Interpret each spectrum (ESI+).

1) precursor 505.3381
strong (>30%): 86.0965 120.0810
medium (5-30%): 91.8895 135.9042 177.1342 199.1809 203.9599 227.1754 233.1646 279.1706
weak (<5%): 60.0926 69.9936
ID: Tentatively CC(C)CC(N)C(=O)NC(CC(C)C)C(=O)NC(CC(C)C)C(=O)NC(Cc1ccccc1)C(=O)O or a related isomer (C27H44N4O5, [M+H]+). Likely class: Polypeptides. Elutes at 205 s.
Structure candidates for C27H44N4O5 [M+H]+, most likely first: CC(C)CC(N)C(=O)NC(CC(C)C)C(=O)NC(CC(C)C)C(=O)NC(Cc1ccccc1)C(=O)O, p=0.15; CCC(C)C(N)C(=O)NC(C(=O)NC(C(=O)NC(Cc1ccccc1)C(=O)O)C(C)CC)C(C)CC, p=0.06; none of these, p=0.79
Annotated peaks: m/z 86.0965 C5H12N+; m/z 120.0810 C8H10N+; m/z 177.1342 C6H17N4O2+; m/z 199.1809 C11H23N2O+; m/z 227.1754 C12H23N2O2+; m/z 233.1646 C14H21N2O+; m/z 279.1706 C15H23N2O3+

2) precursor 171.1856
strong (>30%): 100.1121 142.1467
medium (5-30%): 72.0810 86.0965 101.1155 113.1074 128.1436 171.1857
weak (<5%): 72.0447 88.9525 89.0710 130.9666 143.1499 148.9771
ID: C10H23N2+; most likely C10H22N2 as [M+H]+. No structure assigned. Elutes at 217 s.
Structure candidates for C10H22N2 [M+H]+, most likely first: N,N,N',N'-tetraethylethene-1,2-diamine, CCN(C=CN(CC)CC)CC, p=0.17; none of these, p=0.83
Annotated peaks: m/z 72.0810 C4H10N+ (loss of C6H13N); m/z 86.0965 C5H12N+ (loss of C5H11N); m/z 100.1121 C6H14N+ (loss of C4H9N); m/z 113.1074 C6H13N2+ (loss of C4H10); m/z 128.1436 C8H18N+ (loss of C2H5N); m/z 171.1857 C10H23N2+ precursor

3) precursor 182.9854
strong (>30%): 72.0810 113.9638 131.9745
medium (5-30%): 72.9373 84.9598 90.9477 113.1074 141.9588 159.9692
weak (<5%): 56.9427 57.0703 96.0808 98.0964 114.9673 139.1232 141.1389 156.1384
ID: Reads as iron adduct ion (FeC5H7N2O2+). Elutes at 208 s.

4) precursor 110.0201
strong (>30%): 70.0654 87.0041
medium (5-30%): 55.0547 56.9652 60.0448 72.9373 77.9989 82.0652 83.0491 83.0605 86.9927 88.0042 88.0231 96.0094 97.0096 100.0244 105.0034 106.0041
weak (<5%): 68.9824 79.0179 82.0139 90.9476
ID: Reads as magnesium adduct ion (MgC2H4N3O+). Elutes at 236 s.

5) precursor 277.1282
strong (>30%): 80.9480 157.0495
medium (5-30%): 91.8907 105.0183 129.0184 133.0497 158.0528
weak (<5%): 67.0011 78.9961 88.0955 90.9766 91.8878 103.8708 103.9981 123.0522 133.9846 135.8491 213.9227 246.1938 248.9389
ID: [M+H]+ of C12H20O7, probably Triethyl citrate, CCOC(=O)CC(O)(CC(=O)OCC)C(=O)OCC. Likely class: Carboxylic acids and derivatives. A better scan would help confirm this. Elutes at 218 s.
Structure candidates for C12H20O7 [M+H]+, most likely first: Triethyl citrate, CCOC(=O)CC(O)(CC(=O)OCC)C(=O)OCC, p=0.88; none of these, p=0.12
Annotated peaks: m/z 105.0183 C3H5O4+; m/z 129.0184 C5H5O4+; m/z 133.0497 C5H9O4+; m/z 157.0495 C7H9O4+

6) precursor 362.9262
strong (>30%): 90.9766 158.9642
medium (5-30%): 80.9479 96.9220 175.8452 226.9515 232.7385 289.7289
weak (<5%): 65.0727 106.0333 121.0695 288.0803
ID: Reads as salt cluster ion (C5H5O10Na6+). Elutes at 223 s.

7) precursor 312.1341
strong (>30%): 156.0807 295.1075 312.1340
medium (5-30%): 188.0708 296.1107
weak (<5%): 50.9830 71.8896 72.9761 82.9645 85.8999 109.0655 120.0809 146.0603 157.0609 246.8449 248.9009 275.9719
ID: C17H18N3O3+; most likely C17H17N3O3 as [M+H]+. No structure assigned. Elutes at 204 s.
Annotated peaks: m/z 109.0655 C7H9O+; m/z 120.0809 C8H10N+; m/z 146.0603 C9H8NO+; m/z 156.0807 C11H10N+; m/z 157.0609 C6H9N2O3+; m/z 188.0708 C11H10NO2+; m/z 295.1075 C17H15N2O3+ (loss of NH3); m/z 312.1340 C17H18N3O3+ precursor

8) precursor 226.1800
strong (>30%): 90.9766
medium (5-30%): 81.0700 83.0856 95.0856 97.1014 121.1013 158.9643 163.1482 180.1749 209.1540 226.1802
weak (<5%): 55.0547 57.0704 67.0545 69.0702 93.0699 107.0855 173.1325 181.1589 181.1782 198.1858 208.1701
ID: Best ion formula, uncertain: C13H24NO2+. Much of the strong signal is not assigned to this ion. Elutes at 228 s.

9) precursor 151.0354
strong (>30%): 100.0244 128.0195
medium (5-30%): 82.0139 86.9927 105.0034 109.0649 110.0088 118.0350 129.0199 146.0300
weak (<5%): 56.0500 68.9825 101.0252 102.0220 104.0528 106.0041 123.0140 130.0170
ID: Reads as magnesium adduct ion (MgC5H7N2O2+). Elutes at 205 s.

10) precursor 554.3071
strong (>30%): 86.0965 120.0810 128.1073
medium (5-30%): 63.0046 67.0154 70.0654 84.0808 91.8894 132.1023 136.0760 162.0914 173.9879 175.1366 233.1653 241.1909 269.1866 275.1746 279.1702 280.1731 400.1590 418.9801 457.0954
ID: By mass alone: 136.0760 C8H10NO+, 132.1023 C6H14NO2+, 128.1073 C7H14NO+, 120.0810 C8H10N+, 86.0965 C5H12N+, 84.0808 C5H10N+, 70.0654 C4H8N+. Commonly read as 120.0810 (phenylalanine immonium), 86.0965 (leucine or isoleucine immonium), though other structures fit. Elutes at 202 s.

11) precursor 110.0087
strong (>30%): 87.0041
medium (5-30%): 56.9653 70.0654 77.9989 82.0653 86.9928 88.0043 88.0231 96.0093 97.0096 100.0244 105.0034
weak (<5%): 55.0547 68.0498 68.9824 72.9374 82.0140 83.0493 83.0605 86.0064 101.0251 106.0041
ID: Reads as magnesium adduct ion (MgC3H4NO2+). Elutes at 210 s.

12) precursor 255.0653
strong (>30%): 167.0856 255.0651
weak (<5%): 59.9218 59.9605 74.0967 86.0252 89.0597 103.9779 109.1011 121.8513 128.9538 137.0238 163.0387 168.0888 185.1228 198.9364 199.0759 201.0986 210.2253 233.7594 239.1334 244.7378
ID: C15H11O4+; most likely C15H10O4 as [M+H]+. No structure assigned. Elutes at 202 s.
Structure candidates for C15H10O4 [M+H]+, most likely first: Daidzein, O=c1c(-c2ccc(O)cc2)coc2cc(O)ccc12, p=0.33; 8-hydroxy-4-(4-hydroxyphenyl)chromen-2-one, O=c1cc(-c2ccc(O)cc2)c2cccc(O)c2o1, p=0.15; none of these, p=0.52
Annotated peaks: m/z 137.0238 C7H5O3+; m/z 163.0387 C9H7O3+ (loss of C6H4O); m/z 167.0856 C13H11+ (loss of C2O4); m/z 199.0759 C13H11O2+ (loss of C2O2); m/z 255.0651 C15H11O4+ precursor

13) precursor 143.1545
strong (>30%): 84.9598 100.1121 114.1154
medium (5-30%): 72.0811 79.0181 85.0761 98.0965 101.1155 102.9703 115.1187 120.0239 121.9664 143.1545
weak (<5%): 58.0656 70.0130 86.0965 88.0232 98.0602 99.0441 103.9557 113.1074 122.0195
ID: C8H19N2+; most likely C8H18N2 as [M+H]+. No structure assigned. Elutes at 224 s.
Annotated peaks: m/z 72.0811 C4H10N+ (loss of C4H9N); m/z 85.0761 C4H9N2+ (loss of C4H10); m/z 98.0965 C6H12N+ (loss of C2H7N); m/z 100.1121 C6H14N+ (loss of C2H5N); m/z 143.1545 C8H19N2+ precursor

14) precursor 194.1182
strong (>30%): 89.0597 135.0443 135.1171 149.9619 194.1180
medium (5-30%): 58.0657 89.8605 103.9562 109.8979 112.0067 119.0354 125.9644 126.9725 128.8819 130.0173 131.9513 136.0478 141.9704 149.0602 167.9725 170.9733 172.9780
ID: The ion is C11H16NO2+. A better scan would help confirm this. Elutes at 230 s.

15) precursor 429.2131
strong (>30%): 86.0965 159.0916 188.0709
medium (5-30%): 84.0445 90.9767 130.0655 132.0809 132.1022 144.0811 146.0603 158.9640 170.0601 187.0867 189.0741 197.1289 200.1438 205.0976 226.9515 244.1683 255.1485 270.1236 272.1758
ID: C22H29N4O5+; most likely C22H28N4O5 as [M+H]+. No structure assigned. Elutes at 198 s.
Structure candidates, most likely first: CC(C)CC(NC(=O)C1CCC(=O)N1)C(=O)NC(Cc1c[nH]c2ccccc12)C(=O)O as [M+H]+ (in silico), p=0.07; CC(C)CC(NC(=O)C(N)CCC(=O)O)C(=O)NC(Cc1c[nH]c2ccccc12)C(=O)O as [M+H-H2O]+, p=0.04; none of these, p=0.89
Annotated peaks: m/z 84.0445 C4H6NO+; m/z 86.0965 C5H12N+; m/z 130.0655 C9H8N+; m/z 132.0809 C9H10N+; m/z 132.1022 C6H14NO2+; m/z 144.0811 C10H10N+; m/z 146.0603 C9H8NO+; m/z 159.0916 C10H11N2+; m/z 170.0601 C11H8NO+; m/z 187.0867 C11H11N2O+; m/z 188.0709 C11H10NO2+; m/z 197.1289 C10H17N2O2+; m/z 200.1438 C14H18N+; m/z 205.0976 C11H13N2O2+; m/z 255.1485 C16H19N2O+; m/z 270.1236 C15H16N3O2+; m/z 272.1758 C16H22N3O+

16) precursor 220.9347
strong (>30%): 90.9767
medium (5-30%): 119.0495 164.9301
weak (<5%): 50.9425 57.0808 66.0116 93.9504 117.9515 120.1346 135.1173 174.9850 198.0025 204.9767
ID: Likely inorganic or metal-containing ion. A better scan would help confirm this. Elutes at 211 s.

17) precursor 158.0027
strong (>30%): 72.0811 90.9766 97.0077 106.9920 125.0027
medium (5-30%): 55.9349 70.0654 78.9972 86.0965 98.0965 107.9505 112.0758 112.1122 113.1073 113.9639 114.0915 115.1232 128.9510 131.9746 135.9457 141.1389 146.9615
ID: Unassigned. Elutes at 227 s.

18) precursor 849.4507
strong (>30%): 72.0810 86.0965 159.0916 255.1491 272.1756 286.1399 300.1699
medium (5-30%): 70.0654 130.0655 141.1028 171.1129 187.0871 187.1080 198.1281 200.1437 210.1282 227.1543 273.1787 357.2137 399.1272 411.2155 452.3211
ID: Tentatively CCC(C)C(NC(=O)C(N)Cc1c[nH]c2ccccc12)C(=O)NC(CC(C)C)C(=O)NCC(=O)NC(CC(=O)O)C(=O)NC(C(=O)NC(Cc1ccccc1)C(=O)O)C(C)C or a related isomer (C43H60N8O10, [M+H]+). Likely class: Polypeptides. Elutes at 218 s.
Annotated peaks: m/z 70.0654 C4H8N+; m/z 72.0810 C4H10N+; m/z 86.0965 C5H12N+; m/z 130.0655 C9H8N+; m/z 141.1028 C7H13N2O+; m/z 159.0916 C10H11N2+; m/z 171.1129 C8H15N2O2+; m/z 187.0871 C11H11N2O+; m/z 187.1080 C8H15N2O3+; m/z 198.1281 C14H16N+; m/z 200.1437 C14H18N+; m/z 210.1282 C15H16N+; m/z 227.1543 C15H19N2+; m/z 255.1491 C16H19N2O+; m/z 272.1756 C16H22N3O+; m/z 286.1399 C12H20N3O5+; m/z 399.1272 C14H19N6O8+; m/z 452.3211 C22H46NO8+

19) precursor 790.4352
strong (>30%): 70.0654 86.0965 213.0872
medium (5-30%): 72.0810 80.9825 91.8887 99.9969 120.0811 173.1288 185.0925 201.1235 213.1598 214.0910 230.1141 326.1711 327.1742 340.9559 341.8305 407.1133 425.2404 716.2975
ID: C38H60N7O11+; most likely C38H59N7O11 as [M+H]+. No structure assigned. Elutes at 201 s.
Annotated peaks: m/z 70.0654 C4H8N+; m/z 72.0810 C4H10N+; m/z 80.9825 HO5+; m/z 86.0965 C5H12N+; m/z 120.0811 C8H10N+; m/z 173.1288 C8H17N2O2+; m/z 185.0925 C8H13N2O3+; m/z 201.1235 C9H17N2O3+; m/z 213.0872 C9H13N2O4+; m/z 213.1598 C11H21N2O2+; m/z 326.1711 C15H24N3O5+; m/z 425.2404 C20H33N4O6+

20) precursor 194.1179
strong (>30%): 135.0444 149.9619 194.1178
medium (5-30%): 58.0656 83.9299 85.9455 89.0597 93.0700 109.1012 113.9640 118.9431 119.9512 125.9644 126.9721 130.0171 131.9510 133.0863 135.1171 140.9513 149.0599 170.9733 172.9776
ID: The ion is C11H16NO2+. A better scan would help confirm this. Elutes at 208 s.

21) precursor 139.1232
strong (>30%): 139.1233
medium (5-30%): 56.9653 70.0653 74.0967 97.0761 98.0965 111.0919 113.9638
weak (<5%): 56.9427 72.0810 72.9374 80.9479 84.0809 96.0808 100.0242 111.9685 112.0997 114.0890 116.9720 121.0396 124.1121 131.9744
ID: Best ion formula, uncertain: C8H15N2+. A better scan would help confirm this. Elutes at 214 s.
Annotated peaks: m/z 70.0653 C4H8N+ (loss of C4H7N); m/z 72.0810 C4H10N+ (loss of C4H5N); m/z 74.0967 C4H12N+ (loss of C4H3N); m/z 84.0809 C5H10N+ (loss of C3H5N); m/z 96.0808 C6H10N+ (loss of C2H5N); m/z 97.0761 C5H9N2+ (loss of C3H6); m/z 98.0965 C6H12N+ (loss of C2H3N); m/z 111.0919 C6H11N2+ (loss of C2H4); m/z 139.1233 C8H15N2+ precursor

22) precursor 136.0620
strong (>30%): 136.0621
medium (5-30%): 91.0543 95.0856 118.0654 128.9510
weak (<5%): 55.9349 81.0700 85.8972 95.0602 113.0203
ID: Best ion formula, uncertain: C5H6N5+. Elutes at 232 s.

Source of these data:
Organism: Clostridium scindens
Acquired on: Q Exactive
Preparation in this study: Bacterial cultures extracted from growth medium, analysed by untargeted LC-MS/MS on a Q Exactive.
This injection: time: 0 h; treatment: bile acids added; material: bacterial culture; strain: G000154505 | Clostridium scindens ATCC 35704
Dataset: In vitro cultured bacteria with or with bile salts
